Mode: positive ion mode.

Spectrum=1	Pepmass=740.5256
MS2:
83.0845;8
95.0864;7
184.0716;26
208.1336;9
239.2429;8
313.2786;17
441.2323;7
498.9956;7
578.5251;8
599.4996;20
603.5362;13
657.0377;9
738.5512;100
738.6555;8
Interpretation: Tentative composition C41H75NO8P+. It comes off at 10.7 min.

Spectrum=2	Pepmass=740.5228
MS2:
164.0091;41 C4H7NO4P+
184.0724;100
185.0727;50
556.5026;24
558.4822;46
560.5060;22
599.4999;20 C39H67O4+
600.5003;23
601.5206;28 C39H69O4+
603.5370;24 C39H71O4+
617.5106;25 C39H69O5+
680.5009;22 C39H71NO6P+
682.4747;24 C38H69NO7P+
683.4809;24
Interpretation: Tentative composition C41H75NO8P+. Class: Glycerophospholipids. It comes off at 9.4 min.

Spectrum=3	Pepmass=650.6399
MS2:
185.1348;7
191.1432;7 C13H19O+
249.1658;8
253.2660;7
264.2674;100 C18H34N+
264.3000;7
265.2665;28
279.2501;6
282.2798;11 C18H36NO+
300.2850;8
512.4276;7
646.6412;9
647.3947;7
647.4788;7
Interpretation: Probably Cer 42:1;O2, C42H83NO3, as [M+H]+. It comes off at 10.8 min.

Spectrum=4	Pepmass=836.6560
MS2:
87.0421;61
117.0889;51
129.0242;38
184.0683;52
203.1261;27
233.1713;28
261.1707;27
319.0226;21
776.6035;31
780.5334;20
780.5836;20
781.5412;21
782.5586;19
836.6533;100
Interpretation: Tentative composition C47H91NNaO9+. This ion alone may not settle the call. It comes off at 11.1 min.

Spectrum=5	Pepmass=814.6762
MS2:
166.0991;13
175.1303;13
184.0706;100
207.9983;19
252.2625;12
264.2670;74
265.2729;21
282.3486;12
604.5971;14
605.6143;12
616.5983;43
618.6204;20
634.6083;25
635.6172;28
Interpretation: Precursor loses C6H12O6 to 634.6083. It comes off at 11.0 min.

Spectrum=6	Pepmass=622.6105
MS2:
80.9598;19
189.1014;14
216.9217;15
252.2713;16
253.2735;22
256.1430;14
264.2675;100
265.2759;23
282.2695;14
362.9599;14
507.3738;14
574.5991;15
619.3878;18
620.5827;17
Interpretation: Tentatively the lipid Cer 40:1;O2 (C40H79NO3, [M+H]+). Much of the strong signal is not assigned to this ion. It comes off at 10.5 min.

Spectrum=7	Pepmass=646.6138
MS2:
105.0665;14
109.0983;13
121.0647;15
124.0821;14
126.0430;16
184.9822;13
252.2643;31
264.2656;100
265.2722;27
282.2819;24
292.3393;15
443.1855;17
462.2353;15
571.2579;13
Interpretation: Likely formula C42H79NO3 ([M+H]+, ion C42H80NO3+). Much of the strong signal is not assigned to this ion. It comes off at 11.6 min.

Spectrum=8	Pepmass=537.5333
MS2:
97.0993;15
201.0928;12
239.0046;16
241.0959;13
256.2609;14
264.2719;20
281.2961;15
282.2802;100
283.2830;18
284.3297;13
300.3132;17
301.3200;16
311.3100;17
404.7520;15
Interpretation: The ion is C34H69N2O2+. A better scan would help confirm this. It comes off at 10.3 min.

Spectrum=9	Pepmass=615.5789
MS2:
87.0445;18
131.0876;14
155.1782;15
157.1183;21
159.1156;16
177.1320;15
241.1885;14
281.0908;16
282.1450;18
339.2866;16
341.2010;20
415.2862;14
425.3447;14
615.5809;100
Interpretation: Tentative composition C38H76N2NaO2+. This ion alone may not settle the call. It comes off at 10.1 min.

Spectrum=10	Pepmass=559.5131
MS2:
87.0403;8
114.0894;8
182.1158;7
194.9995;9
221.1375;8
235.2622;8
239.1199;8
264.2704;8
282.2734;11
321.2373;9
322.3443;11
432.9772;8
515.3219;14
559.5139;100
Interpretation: Tentative composition C34H68N2NaO2+. This ion alone may not settle the call. It comes off at 11.5 min.

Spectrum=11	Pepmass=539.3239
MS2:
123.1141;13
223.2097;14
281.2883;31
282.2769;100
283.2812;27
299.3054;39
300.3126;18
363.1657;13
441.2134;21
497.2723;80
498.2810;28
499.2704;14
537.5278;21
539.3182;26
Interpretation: Tentative composition C31H49NaO4P+. This ion alone may not settle the call. Much of the strong signal is not assigned to this ion. It comes off at 10.4 min.

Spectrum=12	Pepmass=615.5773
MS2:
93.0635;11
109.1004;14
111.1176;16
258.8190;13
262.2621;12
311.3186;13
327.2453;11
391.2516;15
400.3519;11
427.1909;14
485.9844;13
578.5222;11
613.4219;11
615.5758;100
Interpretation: Tentative composition C38H76N2NaO2+. This ion alone may not settle the call. It comes off at 10.6 min.

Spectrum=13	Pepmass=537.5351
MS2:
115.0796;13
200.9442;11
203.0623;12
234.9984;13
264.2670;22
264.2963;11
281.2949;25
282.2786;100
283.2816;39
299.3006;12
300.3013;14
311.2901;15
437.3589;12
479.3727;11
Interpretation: Tentative composition C34H69N2O2+. A better scan would help confirm this. It comes off at 11.9 min.

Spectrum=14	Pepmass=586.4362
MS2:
180.8844;9
202.7674;9
282.2763;9 C18H36NO+
342.2095;14
362.1866;31 C22H24N3O2+
401.8963;8
418.2478;57 C26H32N3O2+
474.3116;100 C30H40N3O2+
475.3165;60
476.3170;16
530.3733;62 C34H48N3O2+
531.3770;22
583.6135;10
586.4383;26 C38H56N3O2+ (precursor)
Interpretation: Tentative composition C38H56N3O2+. It comes off at 11.8 min.

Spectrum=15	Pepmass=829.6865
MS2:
184.0718;100
247.1194;16 C10H20N2O3P+
264.2693;40 C18H34N+
265.2473;21
292.3087;17
305.1584;16
305.9798;38
306.9828;17
630.6142;20 C42H80NO2+
631.6218;25
632.6198;16
648.6301;26 C42H82NO3+
811.6828;14
826.4783;15
Interpretation: Tentative composition C47H94N2O7P+. A better scan would help confirm this. It comes off at 10.2 min.

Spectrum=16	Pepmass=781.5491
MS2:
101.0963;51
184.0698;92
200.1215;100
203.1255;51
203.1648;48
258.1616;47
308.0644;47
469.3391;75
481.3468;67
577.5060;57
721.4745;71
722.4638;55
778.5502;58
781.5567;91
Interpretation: Tentative composition C43H78N2O8P+. It comes off at 12.0 min.

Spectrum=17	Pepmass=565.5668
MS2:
154.1598;9 C10H20N+
252.2664;15 C17H34N+
264.2690;71 C18H34N+
278.2852;8 C19H36N+
281.2950;10 C18H37N2+
282.2780;88 C18H36NO+
283.2805;30
299.3031;20 C18H39N2O+
309.3236;15 C20H41N2+
310.3087;100 C20H40NO+
311.3121;27
327.3342;15 C20H43N2O+
328.3370;17
352.3962;8
Interpretation: [M+H]+ of C36H72N2O2; a weak lead is N-[2-(hexadecanoylamino)ethyl]octadecanamide, CCCCCCCCCCCCCCCCCC(=O)NCCNC(=O)CCCCCCCCCCCCCCC or something close to it. It comes off at 11.5 min.
Chance of each structure for C36H72N2O2 [M+H]+: N-[2-(hexadecanoylamino)ethyl]octadecanamide, CCCCCCCCCCCCCCCCCC(=O)NCCNC(=O)CCCCCCCCCCCCCCC: 0.62; none of these: 0.38

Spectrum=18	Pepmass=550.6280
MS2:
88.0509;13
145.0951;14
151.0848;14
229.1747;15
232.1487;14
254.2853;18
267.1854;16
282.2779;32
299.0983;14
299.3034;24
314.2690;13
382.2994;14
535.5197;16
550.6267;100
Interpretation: Tentative composition C38H80N+. Much of the strong signal is not assigned to this ion. It comes off at 10.4 min.

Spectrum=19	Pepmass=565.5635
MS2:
270.3131;8 C18H40N+
281.2957;14 C18H37N2+
282.2788;81 C18H36NO+
283.2776;18
284.2785;11
299.2992;24
309.3238;25 C20H41N2+
310.3080;100 C20H40NO+
311.3114;18
312.3187;12
327.3317;20
328.3379;12
425.3840;11
565.5627;13 C36H73N2O2+ (precursor)
Interpretation: [M+H]+ of C36H72N2O2; probably N-[2-(hexadecanoylamino)ethyl]octadecanamide, CCCCCCCCCCCCCCCCCC(=O)NCCNC(=O)CCCCCCCCCCCCCCC or a near isomer. Class: Fatty Acyls. A better scan would help confirm this. It comes off at 10.7 min.
Chance of each structure for C36H72N2O2 [M+H]+: N-[2-(hexadecanoylamino)ethyl]octadecanamide, CCCCCCCCCCCCCCCCCC(=O)NCCNC(=O)CCCCCCCCCCCCCCC: 0.73; none of these: 0.27

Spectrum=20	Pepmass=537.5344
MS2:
88.0734;4
147.1163;4 C11H15+
214.1537;3
254.2488;9 C16H32NO+
256.2605;6 C16H34NO+
281.2933;11 C18H37N2+
282.2778;100 C18H36NO+
283.2823;13
284.2896;6
286.1938;3
299.3023;22 C18H39N2O+
300.3038;5
335.1661;4
433.1837;4
Interpretation: [M+H]+ of C34H68N2O2; a weak lead is N-[2-(hexadecanoylamino)ethyl]hexadecanamide, CCCCCCCCCCCCCCCC(=O)NCCNC(=O)CCCCCCCCCCCCCCC or something close to it. Class: Fatty Acyls. It comes off at 11.3 min.
Chance of each structure for C34H68N2O2 [M+H]+: N-[2-(hexadecanoylamino)ethyl]hexadecanamide, CCCCCCCCCCCCCCCC(=O)NCCNC(=O)CCCCCCCCCCCCCCC: 0.61; none of these: 0.39

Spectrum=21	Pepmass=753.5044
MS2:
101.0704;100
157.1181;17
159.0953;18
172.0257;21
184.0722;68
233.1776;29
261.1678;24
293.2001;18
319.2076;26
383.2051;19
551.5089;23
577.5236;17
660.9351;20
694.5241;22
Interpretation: By mass alone: 101.0704 C4H9N2O+. It comes off at 10.6 min.

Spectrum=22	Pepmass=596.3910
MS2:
87.0417;15
107.0835;15
137.1306;22 C10H17+
173.0184;26
195.2137;16
262.1759;18
265.2771;16
339.2909;15 C21H39O3+
411.3829;100 C26H51O3+
412.3827;32
413.3828;22
424.3793;41 C26H50NO3+
556.1423;16
594.4153;16
Interpretation: Probably LPS 23:0, C29H58NO9P, as [M+H]+. A better scan would help confirm this. It comes off at 9.4 min.

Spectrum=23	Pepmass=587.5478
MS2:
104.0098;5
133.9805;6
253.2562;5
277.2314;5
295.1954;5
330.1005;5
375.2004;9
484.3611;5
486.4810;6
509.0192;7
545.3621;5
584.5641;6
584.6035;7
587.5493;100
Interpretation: The ion is C36H72N2NaO2+. This ion alone may not settle the call. It comes off at 11.3 min.

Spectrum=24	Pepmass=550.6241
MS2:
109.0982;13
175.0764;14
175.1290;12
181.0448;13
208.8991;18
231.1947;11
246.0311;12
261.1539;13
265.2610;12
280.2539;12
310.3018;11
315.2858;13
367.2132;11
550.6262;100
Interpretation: Tentative composition C38H80N+. A better scan would help confirm this. Much of the strong signal is not assigned to this ion. It comes off at 11.8 min.

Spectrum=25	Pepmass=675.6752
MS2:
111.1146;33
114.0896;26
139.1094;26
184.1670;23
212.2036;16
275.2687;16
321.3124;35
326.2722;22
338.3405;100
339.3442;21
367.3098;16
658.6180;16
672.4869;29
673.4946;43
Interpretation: Tentative composition C44H87N2O2+. A better scan would help confirm this. It comes off at 10.0 min.

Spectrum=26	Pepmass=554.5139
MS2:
87.0425;9 C4H7O2+
133.0847;15
167.0904;9
198.2250;8
239.1001;8
248.1321;8
252.2669;36 C17H34N+
253.2667;10
264.2682;100 C18H34N+
265.2688;28
276.1601;10
282.2808;26
506.4868;8
551.6356;16
Interpretation: Probably Cer 34:1;O3, C34H67NO4, as [M+H]+. It comes off at 11.9 min.

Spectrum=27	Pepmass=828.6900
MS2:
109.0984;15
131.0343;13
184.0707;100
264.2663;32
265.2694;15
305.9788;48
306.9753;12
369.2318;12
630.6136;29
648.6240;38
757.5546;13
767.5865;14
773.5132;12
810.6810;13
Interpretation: Precursor loses H2O to 810.6810, C6H12O6 to 648.6240. It comes off at 10.1 min.

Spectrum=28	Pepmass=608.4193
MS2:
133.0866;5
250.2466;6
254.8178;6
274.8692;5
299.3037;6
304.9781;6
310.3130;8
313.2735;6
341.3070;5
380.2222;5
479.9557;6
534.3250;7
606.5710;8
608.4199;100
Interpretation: Tentative composition C38H55N3NaO2+. This ion alone may not settle the call. It comes off at 11.8 min.

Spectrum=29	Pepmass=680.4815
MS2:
117.0897;29
133.0868;27
203.1248;21
292.3024;21
439.1935;31
495.2668;39 C30H40O4P+
496.2698;20
540.4641;19
551.3259;100 C34H48O4P+
552.3335;34
607.3879;73 C38H56O4P+
608.4053;19
663.4523;31 C42H64O4P+
664.4540;34
Interpretation: [M+NH4]+ of C42H63O4P, probably Tris(2,4-di-tert-butylphenyl)phosphate, CC(C)(C)c1ccc(OP(=O)(Oc2ccc(C(C)(C)C)cc2C(C)(C)C)Oc2ccc(C(C)(C)C)cc2C(C)(C)C)c(C(C)(C)C)c1. Class: Organic phosphoric acids and derivatives. A better scan would help confirm this. It comes off at 9.6 min.
Chance of each structure for C42H63O4P [M+NH4]+: Tris(2,4-di-tert-butylphenyl)phosphate, CC(C)(C)c1ccc(OP(=O)(Oc2ccc(C(C)(C)C)cc2C(C)(C)C)Oc2ccc(C(C)(C)C)cc2C(C)(C)C)c(C(C)(C)C)c1: 0.73; none of these: 0.27

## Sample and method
Source given for the study: Homo sapiens
Acquired on: maXis
Preparation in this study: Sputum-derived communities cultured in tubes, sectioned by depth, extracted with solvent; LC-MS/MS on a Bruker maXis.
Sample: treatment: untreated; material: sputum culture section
Project: 3D WinCF Tubes
